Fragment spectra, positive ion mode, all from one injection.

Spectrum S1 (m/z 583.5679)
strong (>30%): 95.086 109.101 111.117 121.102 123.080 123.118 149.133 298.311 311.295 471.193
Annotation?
Tentative composition C37H75O4+. This scan alone may not settle the call. Estimated probability 0.89. It comes off at 25.3 min.
Peaks: 95.086 = C7H11+; 109.101 = C8H13+; 111.117 = C8H15+; 121.102 = C9H13+; 123.080 = C8H11O+; 123.118 = C9H15+; 149.133 = C11H17+; 311.295 = C20H39O2+

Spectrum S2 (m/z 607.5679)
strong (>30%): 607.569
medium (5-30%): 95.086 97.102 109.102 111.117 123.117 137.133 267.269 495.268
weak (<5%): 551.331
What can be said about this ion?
C39H75O4+; most likely C39H76O5 as [M+H-H2O]+. No structure assigned. Likely class: Glycerolipids. Estimated probability 0.76. It comes off at 25.3 min.
Peaks: 95.086 = C7H11+; 97.102 = C7H13+; 109.102 = C8H13+; 111.117 = C8H15+; 123.117 = C9H15+; 137.133 = C10H17+; 267.269 = C18H35O+; 607.569 = precursor

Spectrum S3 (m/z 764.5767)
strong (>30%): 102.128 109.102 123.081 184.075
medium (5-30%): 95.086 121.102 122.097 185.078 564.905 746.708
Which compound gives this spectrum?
By mass alone: 123.081 C8H11O+, 122.097 C8H12N+, 121.102 C9H13+, 109.102 C8H13+, 102.128 C6H16N+, 95.086 C7H11+. No confident formula. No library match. It comes off at 25.3 min.

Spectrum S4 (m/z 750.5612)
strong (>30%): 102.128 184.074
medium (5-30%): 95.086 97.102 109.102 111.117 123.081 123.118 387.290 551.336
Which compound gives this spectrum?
By mass alone: 123.118 C9H15+, 123.081 C8H11O+, 111.117 C8H15+, 109.102 C8H13+, 102.128 C6H16N+, 97.102 C7H13+, 95.086 C7H11+. No confident formula. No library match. It comes off at 25.4 min.

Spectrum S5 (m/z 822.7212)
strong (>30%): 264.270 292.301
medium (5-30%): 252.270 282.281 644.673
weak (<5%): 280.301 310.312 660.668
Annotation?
A weak lead: HexCer 44:1;O2, C50H97NO8, [M+H-H2O]+. Estimated probability 0.51. It comes off at 25.4 min.
Peaks: 252.270 = C17H34N+; 264.270 = C18H34N+; 282.281 = C18H36NO+; 292.301 = C20H38N+; 644.673 = C44H86NO+

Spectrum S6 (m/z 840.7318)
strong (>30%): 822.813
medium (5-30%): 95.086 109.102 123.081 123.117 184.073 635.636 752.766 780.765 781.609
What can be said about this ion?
Tentative composition C50H98NO8+. It comes off at 25.4 min.

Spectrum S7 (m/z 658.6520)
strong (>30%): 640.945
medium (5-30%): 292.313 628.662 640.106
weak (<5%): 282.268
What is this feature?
Composition C44H84NO2+; not identified further. This scan alone may not settle the call. Some main peaks are unassigned, so the spectrum may be mixed. It comes off at 25.4 min.

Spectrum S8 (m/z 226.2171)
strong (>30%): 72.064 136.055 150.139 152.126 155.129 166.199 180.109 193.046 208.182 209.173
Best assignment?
Tentative composition C14H28NO+. Another ion of the same compound would help confirm this. Some main peaks are unassigned, so the spectrum may be mixed. It comes off at 25.4 min.

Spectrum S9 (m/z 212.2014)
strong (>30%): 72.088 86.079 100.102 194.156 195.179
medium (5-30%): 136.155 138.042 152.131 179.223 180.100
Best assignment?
Tentative composition C13H26NO+. Some main peaks are unassigned, so the spectrum may be mixed. It comes off at 25.6 min.

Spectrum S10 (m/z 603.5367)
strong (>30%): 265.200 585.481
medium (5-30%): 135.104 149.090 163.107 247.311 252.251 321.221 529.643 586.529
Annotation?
Tentative composition C39H71O4+. Some main peaks are unassigned, so the spectrum may be mixed. It comes off at 25.6 min.

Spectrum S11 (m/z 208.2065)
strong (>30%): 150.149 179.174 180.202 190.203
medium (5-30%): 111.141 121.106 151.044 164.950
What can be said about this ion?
Tentative composition C14H26N+. This scan alone may not settle the call. Some main peaks are unassigned, so the spectrum may be mixed. It comes off at 25.6 min.

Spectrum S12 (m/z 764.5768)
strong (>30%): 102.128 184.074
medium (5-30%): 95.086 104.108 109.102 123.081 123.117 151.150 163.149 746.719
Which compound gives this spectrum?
By mass alone: 163.149 C12H19+, 123.117 C9H15+, 123.081 C8H11O+, 109.102 C8H13+, 104.108 C5H14NO+, 102.128 C6H16N+, 95.086 C7H11+. No confident formula. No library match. It comes off at 25.6 min.

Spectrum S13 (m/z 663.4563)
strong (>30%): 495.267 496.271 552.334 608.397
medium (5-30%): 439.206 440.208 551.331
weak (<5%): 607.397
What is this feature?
[M+H]+ of C42H63O4P, probably Tris(2,4-di-tert-butylphenyl)phosphate, CC(C)(C)c1ccc(OP(=O)(Oc2ccc(C(C)(C)C)cc2C(C)(C)C)Oc2ccc(C(C)(C)C)cc2C(C)(C)C)c(C(C)(C)C)c1. It comes off at 25.6 min.

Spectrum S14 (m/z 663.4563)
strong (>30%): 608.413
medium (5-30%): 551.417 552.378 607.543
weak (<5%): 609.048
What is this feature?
Composition C42H64O4P+; not identified further. This scan alone may not settle the call. It comes off at 25.6 min.

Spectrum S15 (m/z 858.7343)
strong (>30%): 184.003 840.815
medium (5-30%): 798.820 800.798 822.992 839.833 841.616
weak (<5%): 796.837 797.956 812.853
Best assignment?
Tentative composition C50H101NO7P+. This scan alone may not settle the call. It comes off at 25.7 min.

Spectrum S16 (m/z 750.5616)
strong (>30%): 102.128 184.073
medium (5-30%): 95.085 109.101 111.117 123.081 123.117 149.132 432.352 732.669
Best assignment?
By mass alone: 149.132 C11H17+, 123.117 C9H15+, 111.117 C8H15+, 109.101 C8H13+, 102.128 C6H16N+, 95.085 C7H11+. No confident formula. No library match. It comes off at 25.7 min.

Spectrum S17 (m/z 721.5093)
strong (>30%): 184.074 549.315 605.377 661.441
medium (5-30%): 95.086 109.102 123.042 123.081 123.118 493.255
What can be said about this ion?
By mass alone: 123.118 C9H15+, 123.081 C8H11O+, 109.102 C8H13+, 95.086 C7H11+. No confident formula. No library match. It comes off at 25.7 min.

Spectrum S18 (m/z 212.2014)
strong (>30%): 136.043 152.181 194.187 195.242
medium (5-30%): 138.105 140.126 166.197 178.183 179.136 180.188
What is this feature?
Tentative composition C13H26NO+. Some main peaks are unassigned, so the spectrum may be mixed. It comes off at 25.7 min.

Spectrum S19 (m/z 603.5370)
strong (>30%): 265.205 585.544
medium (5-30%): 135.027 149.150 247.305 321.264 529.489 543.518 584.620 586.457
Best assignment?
Tentative composition C39H71O4+. Some main peaks are unassigned, so the spectrum may be mixed. It comes off at 25.8 min.

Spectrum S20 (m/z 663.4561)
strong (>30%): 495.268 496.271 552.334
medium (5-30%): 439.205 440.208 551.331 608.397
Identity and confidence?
[M+H]+ of C42H63O4P, probably Tris(2,4-di-tert-butylphenyl)phosphate, CC(C)(C)c1ccc(OP(=O)(Oc2ccc(C(C)(C)C)cc2C(C)(C)C)Oc2ccc(C(C)(C)C)cc2C(C)(C)C)c(C(C)(C)C)c1. It comes off at 25.8 min.

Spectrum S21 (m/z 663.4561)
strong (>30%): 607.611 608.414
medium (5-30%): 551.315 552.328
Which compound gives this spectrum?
Composition C42H64O4P+; not identified further. This scan alone may not settle the call. It comes off at 25.8 min.

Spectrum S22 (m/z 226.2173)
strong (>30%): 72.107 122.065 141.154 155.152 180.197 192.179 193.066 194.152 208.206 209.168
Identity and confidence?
Tentative composition C14H28NO+. Some main peaks are unassigned, so the spectrum may be mixed. It comes off at 25.8 min.

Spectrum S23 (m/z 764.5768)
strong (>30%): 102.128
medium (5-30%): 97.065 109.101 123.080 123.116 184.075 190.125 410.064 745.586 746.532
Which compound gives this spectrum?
By mass alone: 109.101 C8H13+, 102.128 C6H16N+. No confident formula. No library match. It comes off at 25.8 min.

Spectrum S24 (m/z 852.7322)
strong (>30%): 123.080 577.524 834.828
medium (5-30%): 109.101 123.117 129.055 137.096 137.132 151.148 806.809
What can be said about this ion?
Composition C51H98NO8+; not identified further. This scan alone may not settle the call. It comes off at 25.8 min.

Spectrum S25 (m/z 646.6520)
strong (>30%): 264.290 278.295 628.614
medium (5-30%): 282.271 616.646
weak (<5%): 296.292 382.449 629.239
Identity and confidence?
Composition C43H84NO2+; not identified further. This scan alone may not settle the call. It comes off at 25.9 min.

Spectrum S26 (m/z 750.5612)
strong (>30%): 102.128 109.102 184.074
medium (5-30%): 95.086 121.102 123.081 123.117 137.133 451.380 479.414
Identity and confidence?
By mass alone: 137.133 C10H17+, 123.117 C9H15+, 123.081 C8H11O+, 121.102 C9H13+, 109.102 C8H13+, 102.128 C6H16N+, 95.086 C7H11+. No confident formula. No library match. It comes off at 25.9 min.

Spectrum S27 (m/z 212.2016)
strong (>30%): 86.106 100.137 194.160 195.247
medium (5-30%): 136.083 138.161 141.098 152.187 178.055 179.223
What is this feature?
Tentative composition C13H26NO+. Some main peaks are unassigned, so the spectrum may be mixed. It comes off at 25.9 min.

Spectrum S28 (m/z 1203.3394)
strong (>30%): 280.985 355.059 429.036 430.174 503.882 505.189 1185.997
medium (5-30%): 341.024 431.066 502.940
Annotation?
Reads as siloxane background ion. This scan alone may not settle the call. Estimated probability 0.93. It comes off at 25.9 min.

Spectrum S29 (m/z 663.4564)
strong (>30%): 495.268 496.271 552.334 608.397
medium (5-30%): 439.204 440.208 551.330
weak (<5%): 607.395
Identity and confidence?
[M+H]+ of C42H63O4P, probably Tris(2,4-di-tert-butylphenyl)phosphate, CC(C)(C)c1ccc(OP(=O)(Oc2ccc(C(C)(C)C)cc2C(C)(C)C)Oc2ccc(C(C)(C)C)cc2C(C)(C)C)c(C(C)(C)C)c1. It comes off at 25.9 min.

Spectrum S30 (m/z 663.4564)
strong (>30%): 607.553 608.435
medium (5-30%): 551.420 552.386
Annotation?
[M+H]+ of C42H63O4P, probably Tris(2,4-di-tert-butylphenyl)phosphate, CC(C)(C)c1ccc(OP(=O)(Oc2ccc(C(C)(C)C)cc2C(C)(C)C)Oc2ccc(C(C)(C)C)cc2C(C)(C)C)c(C(C)(C)C)c1. Likely class: Organic phosphoric acids and derivatives. This scan alone may not settle the call. Estimated probability 0.77. It comes off at 25.9 min.
Possible structures for C42H63O4P [M+H]+ (probability): 0.77 Tris(2,4-di-tert-butylphenyl)phosphate, CC(C)(C)c1ccc(OP(=O)(Oc2ccc(C(C)(C)C)cc2C(C)(C)C)Oc2ccc(C(C)(C)C)cc2C(C)(C)C)c(C(C)(C)C)c1; 0.23 none of these
Peaks: 608.435 = C39H61O3P+•

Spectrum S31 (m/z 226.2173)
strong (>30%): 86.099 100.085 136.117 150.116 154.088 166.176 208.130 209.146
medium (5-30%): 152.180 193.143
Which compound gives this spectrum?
Tentative composition C14H28NO+. This scan alone may not settle the call. Some main peaks are unassigned, so the spectrum may be mixed. It comes off at 26.0 min.

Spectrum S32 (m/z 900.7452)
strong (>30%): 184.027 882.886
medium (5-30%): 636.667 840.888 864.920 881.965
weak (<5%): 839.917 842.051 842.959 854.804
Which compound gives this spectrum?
Tentative composition C52H103NO8P+. This scan alone may not settle the call. Some main peaks are unassigned, so the spectrum may be mixed. It comes off at 26.0 min.

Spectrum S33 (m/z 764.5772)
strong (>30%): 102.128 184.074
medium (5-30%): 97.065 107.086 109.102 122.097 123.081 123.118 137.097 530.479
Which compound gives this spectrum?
By mass alone: 123.118 C9H15+, 123.081 C8H11O+, 122.097 C8H12N+, 109.102 C8H13+, 107.086 C8H11+, 102.128 C6H16N+, 97.065 C6H9O+. No confident formula. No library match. It comes off at 26.0 min.

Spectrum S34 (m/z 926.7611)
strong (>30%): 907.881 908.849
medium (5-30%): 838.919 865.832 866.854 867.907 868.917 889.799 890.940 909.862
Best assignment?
Tentative composition C54H105NO8P+. Another ion of the same compound would help confirm this. Some main peaks are unassigned, so the spectrum may be mixed. It comes off at 26.0 min.

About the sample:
Organism or sample type: Homo sapiens
Instrument: LTQ Orbitrap Velos
Preparation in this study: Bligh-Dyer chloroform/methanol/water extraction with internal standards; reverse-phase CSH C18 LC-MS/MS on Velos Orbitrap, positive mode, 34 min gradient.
This injection: material: cells; time: 24 h; treatment: SARS-CoV-2 infection (USA-WA1/2020); strain: HEK293T-ACE2
Study: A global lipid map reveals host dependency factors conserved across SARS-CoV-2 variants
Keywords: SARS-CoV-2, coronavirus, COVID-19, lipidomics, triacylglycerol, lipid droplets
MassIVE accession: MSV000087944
